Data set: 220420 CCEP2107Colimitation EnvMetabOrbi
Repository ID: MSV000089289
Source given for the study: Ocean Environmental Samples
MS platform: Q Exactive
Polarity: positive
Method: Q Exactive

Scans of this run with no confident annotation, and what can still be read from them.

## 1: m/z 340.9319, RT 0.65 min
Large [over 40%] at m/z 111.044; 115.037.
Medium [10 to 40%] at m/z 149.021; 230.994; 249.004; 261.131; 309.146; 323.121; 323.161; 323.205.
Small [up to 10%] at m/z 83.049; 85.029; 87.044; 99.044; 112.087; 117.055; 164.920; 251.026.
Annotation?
Likely inorganic or metal-containing ion. This scan alone may not settle the call. Estimated probability 0.78.

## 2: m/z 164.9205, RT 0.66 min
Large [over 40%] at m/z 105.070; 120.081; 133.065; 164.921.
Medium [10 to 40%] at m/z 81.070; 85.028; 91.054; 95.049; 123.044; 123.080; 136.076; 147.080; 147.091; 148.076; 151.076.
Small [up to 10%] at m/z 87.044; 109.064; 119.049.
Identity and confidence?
No annotation.

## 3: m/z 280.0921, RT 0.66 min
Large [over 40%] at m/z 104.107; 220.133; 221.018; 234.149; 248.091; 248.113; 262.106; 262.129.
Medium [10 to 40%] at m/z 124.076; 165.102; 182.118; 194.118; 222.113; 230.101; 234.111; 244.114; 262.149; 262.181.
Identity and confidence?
Ion formula C8H20NNaO6P+; adduct and structure open. Another ion of the same compound would help confirm this.
